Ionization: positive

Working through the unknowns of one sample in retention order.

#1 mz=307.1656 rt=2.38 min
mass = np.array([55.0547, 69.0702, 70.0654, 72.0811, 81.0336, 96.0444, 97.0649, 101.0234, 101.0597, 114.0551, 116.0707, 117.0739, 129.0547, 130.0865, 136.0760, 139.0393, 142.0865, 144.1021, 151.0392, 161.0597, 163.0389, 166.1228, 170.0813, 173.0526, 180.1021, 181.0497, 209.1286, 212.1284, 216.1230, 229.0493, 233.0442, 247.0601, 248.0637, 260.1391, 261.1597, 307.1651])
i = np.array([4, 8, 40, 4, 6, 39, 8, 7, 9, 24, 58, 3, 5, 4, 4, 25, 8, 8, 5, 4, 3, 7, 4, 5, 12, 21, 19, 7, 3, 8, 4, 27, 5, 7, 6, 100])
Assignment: Ion formula C16H23N2O4+; adduct and structure open. A better scan would help confirm this. Confidence 0.94.
Peak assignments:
55.0547 C4H7+
69.0702 C5H9+
70.0654 C4H8N+
72.0811 C4H10N+
81.0336 C5H5O+
96.0444 C5H6NO+
97.0649 C6H9O+
101.0234 C4H5O3+
101.0597 C5H9O2+
114.0551 C5H8NO2+
116.0707 C5H10NO2+
129.0547 C6H9O3+
130.0865 C6H12NO2+
136.0760 C8H10NO+
139.0393 C7H7O3+
142.0865 C7H12NO2+
144.1021 C7H14NO2+
151.0392 C8H7O3+
161.0597 C10H9O2+
163.0389 C9H7O3+
166.1228 C10H16NO+
170.0813 C8H12NO3+
180.1021 C10H14NO2+
181.0497 C9H9O4+
209.1286 C11H17N2O2+
212.1284 C11H18NO3+
216.1230 C10H18NO4+
261.1597 C15H21N2O2+
307.1651 C16H23N2O4+ precursor

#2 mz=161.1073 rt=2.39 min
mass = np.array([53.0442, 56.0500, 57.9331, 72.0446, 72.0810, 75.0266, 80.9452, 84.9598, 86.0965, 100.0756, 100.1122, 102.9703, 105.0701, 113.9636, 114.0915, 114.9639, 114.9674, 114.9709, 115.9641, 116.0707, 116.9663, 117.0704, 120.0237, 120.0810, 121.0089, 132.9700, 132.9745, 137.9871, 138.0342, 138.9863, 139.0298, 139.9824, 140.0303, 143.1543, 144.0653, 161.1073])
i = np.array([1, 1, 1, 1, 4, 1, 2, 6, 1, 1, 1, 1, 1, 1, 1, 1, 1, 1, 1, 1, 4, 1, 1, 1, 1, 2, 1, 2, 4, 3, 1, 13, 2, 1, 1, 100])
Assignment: Fragments with one fitting formula: 120.0810 C8H10N+, 117.0704 C9H9+, 105.0701 C8H9+. No confident formula. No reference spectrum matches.

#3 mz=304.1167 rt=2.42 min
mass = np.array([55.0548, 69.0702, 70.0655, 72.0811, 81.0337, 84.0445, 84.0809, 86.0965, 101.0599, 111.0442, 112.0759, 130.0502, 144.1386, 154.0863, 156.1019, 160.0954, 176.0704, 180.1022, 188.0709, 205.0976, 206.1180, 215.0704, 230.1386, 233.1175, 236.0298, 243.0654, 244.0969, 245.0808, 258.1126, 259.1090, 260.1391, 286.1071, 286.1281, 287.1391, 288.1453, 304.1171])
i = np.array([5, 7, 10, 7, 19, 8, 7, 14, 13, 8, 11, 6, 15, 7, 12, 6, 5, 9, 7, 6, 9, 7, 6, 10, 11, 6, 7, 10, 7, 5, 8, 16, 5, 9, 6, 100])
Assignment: C14H19NNaO5+; most likely C14H19NO5 as [M+Na]+. No structure assigned. Another ion of the same compound would help confirm this. Confidence 0.74.
Peak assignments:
55.0548 C4H7+
69.0702 C5H9+
70.0655 C4H8N+
72.0811 C4H10N+
81.0337 C5H5O+
84.0445 C4H6NO+
84.0809 C5H10N+
86.0965 C5H12N+
101.0599 C5H9O2+
111.0442 C6H7O2+
112.0759 C6H10NO+
130.0502 C5H8NO3+
154.0863 C8H12NO2+
156.1019 C8H14NO2+
176.0704 C10H10NO2+
180.1022 C10H14NO2+
188.0709 C11H10NO2+
206.1180 C12H16NO2+
215.0704 C13H11O3+
233.1175 C14H17O3+
244.0969 C14H14NO3+
245.0808 C14H13O4+
304.1171 C14H19NNaO5+ precursor
